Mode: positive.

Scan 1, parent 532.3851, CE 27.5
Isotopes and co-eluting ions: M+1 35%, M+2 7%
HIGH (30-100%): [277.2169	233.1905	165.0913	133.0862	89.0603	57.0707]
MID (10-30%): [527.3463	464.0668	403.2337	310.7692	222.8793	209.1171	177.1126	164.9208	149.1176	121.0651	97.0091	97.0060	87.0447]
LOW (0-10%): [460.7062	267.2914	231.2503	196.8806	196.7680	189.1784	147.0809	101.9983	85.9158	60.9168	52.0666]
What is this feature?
Peaks explained: 277.2169 C18H29O2+, 233.1905 C16H25O+, 165.0913 C10H13O2+, 149.1176 C7H17O3+, 121.0651 C8H9O+, 57.0707 C4H9+. [M+NH4]+ of C28H50O8, probably CC(C)(C)CC(C)(C)c1ccc(OCCOCCOCCOCCOCCOCCOCCO)cc1. Class: Benzene and substituted derivatives. Confidence 0.75. Retention time: 2.0 min.
Structure candidates for C28H50O8 [M+NH4]+, most likely first: CC(C)(C)CC(C)(C)c1ccc(OCCOCCOCCOCCOCCOCCOCCO)cc1, p=0.75; not listed, p=0.25

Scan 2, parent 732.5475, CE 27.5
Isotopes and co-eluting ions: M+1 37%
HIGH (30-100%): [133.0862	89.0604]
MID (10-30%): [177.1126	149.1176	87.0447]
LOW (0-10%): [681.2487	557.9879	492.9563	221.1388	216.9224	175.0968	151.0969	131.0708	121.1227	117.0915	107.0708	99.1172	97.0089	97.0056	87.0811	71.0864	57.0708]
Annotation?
C36H78NO13+; most likely C36H74O13 as [M+NH4]+. No structure assigned. Confidence 0.78. Retention time: 2.0 min.
Structure candidates for C36H74O13 [M+NH4]+, most likely first: CCCCCCCCCCCCOCCOCCOCCOCCOCCOCCOCCOCCOCCOCCOCCOCCO, p=0.50; not listed, p=0.50

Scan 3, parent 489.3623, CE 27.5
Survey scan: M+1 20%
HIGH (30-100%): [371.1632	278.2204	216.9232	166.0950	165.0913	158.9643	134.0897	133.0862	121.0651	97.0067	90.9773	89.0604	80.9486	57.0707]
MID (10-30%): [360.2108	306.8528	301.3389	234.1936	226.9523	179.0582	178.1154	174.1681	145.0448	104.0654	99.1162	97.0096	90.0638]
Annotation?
The ion is C26H50NO7+. The selected precursor is its M+1 isotope peak. Retention time: 2.0 min.

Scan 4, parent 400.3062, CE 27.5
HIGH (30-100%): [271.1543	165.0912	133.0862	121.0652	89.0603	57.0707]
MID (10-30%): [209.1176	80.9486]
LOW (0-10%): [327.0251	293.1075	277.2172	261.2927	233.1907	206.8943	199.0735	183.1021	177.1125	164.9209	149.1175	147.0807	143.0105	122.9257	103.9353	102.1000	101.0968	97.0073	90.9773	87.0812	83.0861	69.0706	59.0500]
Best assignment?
[M+NH4]+ of C22H38O5, probably Triton X-45(n=4), CC(C)(C)CC(C)(C)c1ccc(OCCOCCOCCOCCO)cc1. Class: Benzene and substituted derivatives. Confidence 0.78. The spectrum may be mixed. Retention time: 2.0 min.
Structure candidates for C22H38O5 [M+NH4]+, most likely first: Triton X-45(n=4), CC(C)(C)CC(C)(C)c1ccc(OCCOCCOCCOCCO)cc1, p=0.78; not listed, p=0.22

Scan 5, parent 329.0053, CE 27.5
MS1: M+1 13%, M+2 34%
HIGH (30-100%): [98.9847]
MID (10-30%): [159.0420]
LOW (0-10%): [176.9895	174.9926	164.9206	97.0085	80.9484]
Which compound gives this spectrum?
The ion is C9H19Cl3O4P+. The selected precursor is its M+2 isotope peak. Retention time: 2.0 min.

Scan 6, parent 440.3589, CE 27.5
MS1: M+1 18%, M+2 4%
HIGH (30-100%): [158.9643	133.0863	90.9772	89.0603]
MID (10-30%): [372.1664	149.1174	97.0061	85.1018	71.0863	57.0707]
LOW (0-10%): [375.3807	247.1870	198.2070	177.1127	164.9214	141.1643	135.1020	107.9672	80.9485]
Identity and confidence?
Assigned ions: 133.0863 C6H13O3+, 89.0603 C4H9O2+. [M+NH4]+ of C22H46O7; a weak lead is CCCCCCCCCCOCCOCCOCCOCCOCCOCCO or something close to it. Confidence 0.62. Retention time: 2.0 min.
Structure candidates for C22H46O7 [M+NH4]+, most likely first: CCCCCCCCCCOCCOCCOCCOCCOCCOCCO, p=0.62; CC(C)CCCCCCCOCCOCCOCCOCCOCCOCCO, p=0.03; not listed, p=0.35

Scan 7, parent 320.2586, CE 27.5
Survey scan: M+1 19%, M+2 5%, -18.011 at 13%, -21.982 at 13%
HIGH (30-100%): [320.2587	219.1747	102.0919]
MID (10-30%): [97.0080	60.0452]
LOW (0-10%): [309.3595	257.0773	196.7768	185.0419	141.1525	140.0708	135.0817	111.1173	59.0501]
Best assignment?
C20H34NO2+; most likely C20H33NO2 as [M+H]+. No structure assigned. Confidence 0.78. Retention time: 2.0 min.
Structure candidates for C20H33NO2 [M+H]+, most likely first: 1-[(3,5-ditert-butyl-2-hydroxyphenyl)methyl]piperidin-3-ol, CC(C)(C)c1cc(CN2CCCC(O)C2)c(O)c(C(C)(C)C)c1, p=0.26; CC(C)(C)c1cc(CN2CCCC2CO)c(O)c(C(C)(C)C)c1, p=0.05; 1-[(3,5-ditert-butyl-4-hydroxyphenyl)methyl]piperidin-4-ol, CC(C)(C)c1cc(CN2CCC(O)CC2)cc(C(C)(C)C)c1O, p=0.04; not listed, p=0.65

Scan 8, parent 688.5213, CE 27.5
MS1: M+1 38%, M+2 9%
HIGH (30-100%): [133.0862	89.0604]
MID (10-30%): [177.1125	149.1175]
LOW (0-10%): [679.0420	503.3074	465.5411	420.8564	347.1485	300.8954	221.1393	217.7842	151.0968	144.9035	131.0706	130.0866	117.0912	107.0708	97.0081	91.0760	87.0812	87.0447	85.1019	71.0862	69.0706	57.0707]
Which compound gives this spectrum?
Fragments: 177.1125 C8H17O4+, 149.1175 C7H17O3+, 133.0862 C6H13O3+, 89.0604 C4H9O2+. C34H74NO12+; most likely C34H70O12 as [M+NH4]+. No structure assigned. Class: Organooxygen compounds. Confidence 0.86. Retention time: 2.0 min.
Structure candidates for C34H70O12 [M+NH4]+, most likely first: CCCCCCCCCCCCOCCOCCOCCOCCOCCOCCOCCOCCOCCOCCOCCO, p=0.36; CCCCCCCCCCC(C)OCCOCCOCCOCCOCCOCCOCCOCCOCCOCCOCCO (in silico), p=0.04; not listed, p=0.60

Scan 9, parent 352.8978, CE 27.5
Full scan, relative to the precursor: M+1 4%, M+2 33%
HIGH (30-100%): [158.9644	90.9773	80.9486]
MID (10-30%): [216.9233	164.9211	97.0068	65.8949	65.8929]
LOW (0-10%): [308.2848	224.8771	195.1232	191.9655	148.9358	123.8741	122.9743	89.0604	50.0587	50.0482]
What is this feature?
Reads as inorganic or metal-containing ion. Confidence 0.80. Retention time: 2.0 min.

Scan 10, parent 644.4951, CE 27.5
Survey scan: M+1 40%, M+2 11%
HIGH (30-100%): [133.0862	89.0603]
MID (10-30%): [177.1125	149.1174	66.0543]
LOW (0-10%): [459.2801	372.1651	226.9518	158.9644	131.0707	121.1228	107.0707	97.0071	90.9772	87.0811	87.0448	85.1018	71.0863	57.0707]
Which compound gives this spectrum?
C32H70NO11+; most likely C32H66O11 as [M+NH4]+. No structure assigned. Class: Organooxygen compounds. Confidence 0.86. Retention time: 2.1 min.
Structure candidates for C32H66O11 [M+NH4]+, most likely first: CCCCCCCCCCCCOCCOCCOCCOCCOCCOCCOCCOCCOCCOCCO, p=0.37; CC(C)CC(C)CC(CC(C)C)OCCOCCOCCOCCOCCOCCOCCOCCOCCOCCO, p=0.06; CCCCCCCCCCC(C)OCCOCCOCCOCCOCCOCCOCCOCCOCCOCCO (in silico), p=0.04; not listed, p=0.53

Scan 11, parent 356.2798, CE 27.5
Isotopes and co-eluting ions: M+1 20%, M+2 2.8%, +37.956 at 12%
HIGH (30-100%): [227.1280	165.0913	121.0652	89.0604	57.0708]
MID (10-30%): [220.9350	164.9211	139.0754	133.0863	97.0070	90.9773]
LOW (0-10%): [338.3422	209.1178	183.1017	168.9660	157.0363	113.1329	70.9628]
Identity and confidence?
[M+NH4]+ of C20H34O4, probably CC(C)(C)CC(C)(C)c1ccc(OCCOCCOCCO)cc1. Class: Benzene and substituted derivatives. Confidence 0.71. Retention time: 2.1 min.
Structure candidates for C20H34O4 [M+NH4]+, most likely first: CC(C)(C)CC(C)(C)c1ccc(OCCOCCOCCO)cc1, p=0.71; not listed, p=0.29

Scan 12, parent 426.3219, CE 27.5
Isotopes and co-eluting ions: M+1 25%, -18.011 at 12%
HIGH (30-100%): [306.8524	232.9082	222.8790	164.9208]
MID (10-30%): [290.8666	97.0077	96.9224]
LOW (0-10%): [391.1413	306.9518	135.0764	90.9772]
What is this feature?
The ion is C24H44NO5+. Another ion of the same compound would help confirm this. Much of the strong signal is not assigned to this ion. Retention time: 2.1 min.

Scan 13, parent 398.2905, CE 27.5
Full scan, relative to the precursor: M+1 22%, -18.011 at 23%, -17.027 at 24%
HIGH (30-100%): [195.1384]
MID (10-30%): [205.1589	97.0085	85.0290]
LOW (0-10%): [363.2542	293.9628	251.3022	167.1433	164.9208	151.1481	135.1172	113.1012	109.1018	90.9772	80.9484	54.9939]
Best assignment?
The ion is C22H40NO5+. A better scan would help confirm this. Confidence 0.90. Retention time: 2.1 min.

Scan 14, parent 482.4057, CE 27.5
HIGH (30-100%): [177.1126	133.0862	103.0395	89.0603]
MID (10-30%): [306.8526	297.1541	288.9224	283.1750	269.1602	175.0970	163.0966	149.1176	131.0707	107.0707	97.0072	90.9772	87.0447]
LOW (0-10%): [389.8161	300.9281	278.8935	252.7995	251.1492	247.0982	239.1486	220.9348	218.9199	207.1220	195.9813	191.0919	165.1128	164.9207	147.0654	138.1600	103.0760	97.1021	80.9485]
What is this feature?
Main product ions: 283.1750 C12H27O7+, 103.0395 C4H7O3+. Ion formula probably C25H56NO7+. Confidence 0.56. The spectrum may be mixed. Retention time: 2.1 min.
Structure candidates for C25H52O7 [M+NH4]+, most likely first: CCCCCCCCCCCCCOCCOCCOCCOCCOCCOCCO, p=0.26; CCCCCCCCCCCC(C)OCCOCCOCCOCCOCCOCCO (in silico), p=0.03; not listed, p=0.71

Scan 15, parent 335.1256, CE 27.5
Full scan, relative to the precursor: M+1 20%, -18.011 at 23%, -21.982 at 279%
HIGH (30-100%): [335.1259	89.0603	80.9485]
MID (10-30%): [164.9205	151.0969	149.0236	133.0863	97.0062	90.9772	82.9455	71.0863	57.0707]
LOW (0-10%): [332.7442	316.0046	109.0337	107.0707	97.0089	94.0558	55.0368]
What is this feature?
The ion is C19H20NaO4+. Another ion of the same compound would help confirm this. Retention time: 2.1 min.

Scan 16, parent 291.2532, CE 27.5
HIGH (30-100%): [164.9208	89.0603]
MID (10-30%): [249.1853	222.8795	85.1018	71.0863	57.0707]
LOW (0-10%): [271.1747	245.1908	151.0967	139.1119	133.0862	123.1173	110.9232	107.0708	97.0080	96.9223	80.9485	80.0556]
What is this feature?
Main product ions: 151.0967 C6H15O4+, 107.0708 C4H11O3+, 85.1018 C6H13+, 71.0863 C5H11+, 57.0707 C4H9+. The ion is C16H35O4+. Much of the strong signal is not assigned to this ion. The spectrum may be mixed. Retention time: 2.1 min.

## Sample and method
Organism: Homo sapiens
MS platform: Thermo Q Exactive Orbitrap
Preparation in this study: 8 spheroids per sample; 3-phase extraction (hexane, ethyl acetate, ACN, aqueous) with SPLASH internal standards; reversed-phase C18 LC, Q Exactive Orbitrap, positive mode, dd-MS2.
This injection: time: day 0; extract: ACN phase; strain: TERT-hWA; treatment: adipogenic differentiation cocktail; method: ACN phase; reversed phase C18; positive mode; material: Adipocyte spheroids
Data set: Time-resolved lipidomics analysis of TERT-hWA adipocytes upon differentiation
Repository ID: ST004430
